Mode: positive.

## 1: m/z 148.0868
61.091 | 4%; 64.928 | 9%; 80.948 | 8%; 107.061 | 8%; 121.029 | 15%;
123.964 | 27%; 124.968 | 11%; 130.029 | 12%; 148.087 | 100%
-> Tentative composition C8H10N3+. RT 8.6 min.

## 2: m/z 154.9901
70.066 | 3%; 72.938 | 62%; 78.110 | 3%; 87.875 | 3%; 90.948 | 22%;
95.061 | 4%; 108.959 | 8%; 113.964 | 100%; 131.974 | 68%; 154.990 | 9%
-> Reads as inorganic or metal-containing ion. (p = 0.80). RT 8.6 min.

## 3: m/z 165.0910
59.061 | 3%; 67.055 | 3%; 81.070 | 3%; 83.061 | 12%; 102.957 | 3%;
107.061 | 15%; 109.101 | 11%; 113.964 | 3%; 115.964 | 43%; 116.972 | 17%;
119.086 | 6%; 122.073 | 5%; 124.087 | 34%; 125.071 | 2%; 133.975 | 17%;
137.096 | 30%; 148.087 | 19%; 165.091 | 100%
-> Tentative composition C10H13O2+. RT 8.7 min.

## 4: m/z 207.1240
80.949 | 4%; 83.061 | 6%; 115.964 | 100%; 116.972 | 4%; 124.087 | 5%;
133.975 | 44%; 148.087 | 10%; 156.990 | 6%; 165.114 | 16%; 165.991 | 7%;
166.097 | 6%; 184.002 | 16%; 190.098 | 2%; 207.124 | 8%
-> The ion is C10H15N4O+. This scan alone may not settle the call. Some main peaks are unassigned, so the spectrum may be mixed. RT 8.7 min.

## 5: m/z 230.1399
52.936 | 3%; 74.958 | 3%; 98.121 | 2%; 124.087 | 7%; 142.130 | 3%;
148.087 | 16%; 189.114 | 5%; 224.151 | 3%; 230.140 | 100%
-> Tentative composition C12H16N5+. (p = 0.69). RT 8.8 min.
Fragment ions: 124.087: C6H10N3+ loss of C6H6N2; 148.087: C8H10N3+ loss of C4H6N2; 189.114: C10H13N4+ loss of C2H3N; 230.140: C12H16N5+ precursor

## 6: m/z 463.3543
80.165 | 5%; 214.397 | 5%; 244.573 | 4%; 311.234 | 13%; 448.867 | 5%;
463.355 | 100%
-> Tentative composition C30H48NaO2+. This scan alone may not settle the call. RT 8.8 min.

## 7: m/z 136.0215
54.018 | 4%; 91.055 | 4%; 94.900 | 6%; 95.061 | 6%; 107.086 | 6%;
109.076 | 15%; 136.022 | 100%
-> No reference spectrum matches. Formula: undetermined. RT 8.9 min.

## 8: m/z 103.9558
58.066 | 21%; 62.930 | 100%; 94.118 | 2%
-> Reads as inorganic or metal-containing ion. This scan alone may not settle the call. (p = 0.78). RT 8.9 min.

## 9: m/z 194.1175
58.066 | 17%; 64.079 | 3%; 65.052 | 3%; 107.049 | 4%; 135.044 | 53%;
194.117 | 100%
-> [M]+ of C11H16NO2; best candidate, uncertain: (4-carboxyphenyl)methyl-trimethylazanium, C[N+](C)(C)Cc1ccc(C(=O)O)cc1. (p = 0.58). RT 9.0 min.
Possible structures for C11H16NO2 [M]+ (probability): (4-carboxyphenyl)methyl-trimethylazanium, C[N+](C)(C)Cc1ccc(C(=O)O)cc1, p=0.58; (3-carboxyphenyl)methyl-trimethylazanium, C[N+](C)(C)Cc1cccc(C(=O)O)c1, p=0.06; none of these, p=0.36
Fragment ions: 58.066: C3H8N+ loss of C8H8O2; 107.049: C7H7O+ loss of C4H9NO; 135.044: C8H7O2+ loss of C3H9N; 194.117: C11H16NO2+ precursor

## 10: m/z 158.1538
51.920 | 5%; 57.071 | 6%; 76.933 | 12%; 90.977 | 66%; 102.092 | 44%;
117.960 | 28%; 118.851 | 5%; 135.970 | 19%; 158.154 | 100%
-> C9H20NO+; most likely C9H19NO as [M+H]+. No structure assigned. RT 9.0 min.

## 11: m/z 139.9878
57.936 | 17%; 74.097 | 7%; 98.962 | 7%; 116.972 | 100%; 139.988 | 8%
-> Reads as inorganic or metal-containing ion. This scan alone may not settle the call. (p = 0.78). RT 9.0 min.

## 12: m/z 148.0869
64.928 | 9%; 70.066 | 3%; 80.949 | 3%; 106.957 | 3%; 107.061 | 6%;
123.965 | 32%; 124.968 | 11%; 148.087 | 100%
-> Tentative composition C8H10N3+. RT 9.1 min.

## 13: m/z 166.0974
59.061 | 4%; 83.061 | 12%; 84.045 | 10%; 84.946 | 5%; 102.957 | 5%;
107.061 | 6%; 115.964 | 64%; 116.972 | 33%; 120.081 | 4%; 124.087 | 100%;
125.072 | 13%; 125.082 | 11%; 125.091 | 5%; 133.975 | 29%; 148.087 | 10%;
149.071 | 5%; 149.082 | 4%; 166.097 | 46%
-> The ion is C8H12N3O+. This scan alone may not settle the call. RT 9.2 min.

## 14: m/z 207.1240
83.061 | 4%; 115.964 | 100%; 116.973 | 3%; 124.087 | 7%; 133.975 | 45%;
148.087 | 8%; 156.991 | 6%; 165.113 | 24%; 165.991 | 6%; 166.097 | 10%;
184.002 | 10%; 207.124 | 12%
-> The ion is C10H15N4O+. This scan alone may not settle the call. Some main peaks are unassigned, so the spectrum may be mixed. RT 9.2 min.

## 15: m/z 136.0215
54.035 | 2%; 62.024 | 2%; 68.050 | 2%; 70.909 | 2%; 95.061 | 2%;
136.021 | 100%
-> Tentative composition C7H6NS+. RT 9.4 min.

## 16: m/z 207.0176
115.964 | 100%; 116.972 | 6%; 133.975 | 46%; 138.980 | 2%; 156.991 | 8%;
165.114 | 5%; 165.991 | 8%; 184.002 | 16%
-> Reads as inorganic or metal-containing ion. This scan alone may not settle the call. (p = 0.78). RT 9.6 min.

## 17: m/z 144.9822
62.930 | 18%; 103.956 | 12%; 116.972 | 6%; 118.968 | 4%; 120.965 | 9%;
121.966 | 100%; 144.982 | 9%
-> Reads as inorganic or metal-containing ion. (p = 0.80). RT 10.0 min.

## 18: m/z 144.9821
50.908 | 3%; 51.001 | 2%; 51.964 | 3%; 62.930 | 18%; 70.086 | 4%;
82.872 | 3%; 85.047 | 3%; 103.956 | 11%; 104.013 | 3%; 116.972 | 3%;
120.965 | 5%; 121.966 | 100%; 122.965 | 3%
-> Reads as inorganic or metal-containing ion. (p = 0.80). RT 11.0 min.

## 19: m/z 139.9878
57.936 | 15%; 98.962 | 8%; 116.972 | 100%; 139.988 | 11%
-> Reads as inorganic or metal-containing ion. (p = 0.80). RT 11.5 min.

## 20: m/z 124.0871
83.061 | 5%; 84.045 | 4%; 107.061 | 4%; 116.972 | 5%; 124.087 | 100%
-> The ion is C6H10N3+. Likely class: Diazines. (p = 1.00). RT 11.7 min.
Fragment ions: 83.061: C4H7N2+ loss of C2H3N; 107.061: C6H7N2+ loss of NH3; 124.087: C6H10N3+ precursor

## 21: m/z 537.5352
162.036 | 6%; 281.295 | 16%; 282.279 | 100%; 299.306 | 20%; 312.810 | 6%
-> [M+H]+ of C34H68N2O2; a weak lead is N-[2-(hexadecanoylamino)ethyl]hexadecanamide, CCCCCCCCCCCCCCCC(=O)NCCNC(=O)CCCCCCCCCCCCCCC or something close to it. Likely class: Fatty Acyls. (p = 0.58). RT 11.7 min.
Possible structures for C34H68N2O2 [M+H]+ (probability): N-[2-(hexadecanoylamino)ethyl]hexadecanamide, CCCCCCCCCCCCCCCC(=O)NCCNC(=O)CCCCCCCCCCCCCCC, p=0.58; none of these, p=0.42
Fragment ions: 281.295: C18H37N2+; 282.279: C18H36NO+; 299.306: C18H39N2O+

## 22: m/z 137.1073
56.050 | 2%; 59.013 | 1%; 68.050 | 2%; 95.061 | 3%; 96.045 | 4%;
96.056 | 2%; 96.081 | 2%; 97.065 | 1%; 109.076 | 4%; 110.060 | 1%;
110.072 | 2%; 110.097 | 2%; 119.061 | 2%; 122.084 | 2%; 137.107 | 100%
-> The ion is C8H13N2+. (p = 1.00). RT 11.7 min.
Fragment ions: 56.050: C3H6N+ loss of C5H7N; 68.050: C4H6N+ loss of C4H7N; 95.061: C5H7N2+ loss of C3H6; 96.081: C6H10N+ loss of C2H3N; 109.076: C6H9N2+ loss of C2H4; 110.097: C7H12N+ loss of HCN; 122.084: C7H10N2+•; 137.107: C8H13N2+ precursor

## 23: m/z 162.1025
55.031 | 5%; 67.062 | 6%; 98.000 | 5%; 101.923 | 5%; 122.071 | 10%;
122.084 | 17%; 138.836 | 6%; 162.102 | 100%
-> C9H12N3+; most likely C9H11N3 as [M+H]+. No structure assigned. (p = 0.71). RT 11.7 min.
Fragment ions: 122.071: C6H8N3+ loss of C3H4; 122.084: C7H10N2+•; 162.102: C9H12N3+ precursor

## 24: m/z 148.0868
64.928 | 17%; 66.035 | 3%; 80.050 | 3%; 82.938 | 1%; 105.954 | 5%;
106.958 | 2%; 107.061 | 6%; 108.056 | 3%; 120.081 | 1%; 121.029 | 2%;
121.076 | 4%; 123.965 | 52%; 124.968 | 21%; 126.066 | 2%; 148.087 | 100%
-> C8H10N3+; most likely C8H9N3 as [M+H]+. No structure assigned. RT 11.8 min.

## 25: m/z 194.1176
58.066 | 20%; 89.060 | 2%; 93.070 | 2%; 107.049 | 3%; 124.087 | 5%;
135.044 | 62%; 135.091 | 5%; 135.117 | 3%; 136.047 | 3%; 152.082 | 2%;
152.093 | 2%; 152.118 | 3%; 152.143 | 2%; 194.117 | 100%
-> [M]+ of C11H16NO2; best candidate, uncertain: (4-carboxyphenyl)methyl-trimethylazanium, C[N+](C)(C)Cc1ccc(C(=O)O)cc1. (p = 0.55). RT 11.8 min.
Possible structures for C11H16NO2 [M]+ (probability): (4-carboxyphenyl)methyl-trimethylazanium, C[N+](C)(C)Cc1ccc(C(=O)O)cc1, p=0.55; (3-carboxyphenyl)methyl-trimethylazanium, C[N+](C)(C)Cc1cccc(C(=O)O)c1, p=0.06; none of these, p=0.39
Fragment ions: 58.066: C3H8N+ loss of C8H8O2; 107.049: C7H7O+ loss of C4H9NO; 135.044: C8H7O2+ loss of C3H9N; 135.117: C10H15+ loss of CHNO2; 194.117: C11H16NO2+ precursor

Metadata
Organism or sample type: Rattus norvegicus
MS platform: Q Exactive
Study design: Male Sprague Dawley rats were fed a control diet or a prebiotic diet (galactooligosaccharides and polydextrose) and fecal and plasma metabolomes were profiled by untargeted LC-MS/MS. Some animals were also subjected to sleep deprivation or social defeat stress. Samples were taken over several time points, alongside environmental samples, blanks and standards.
Extract: methanol-water methanol-water (1:1)
Treatment: control diet
Method: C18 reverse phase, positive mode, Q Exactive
Sleep: sleep deprivation
Latitude and longitude as deposited: 42.06 N, 87.67 W
Strain: Sprague Dawley
Material: feces
Time: time point 3
Project: ONR Primary - Stool and Plasma
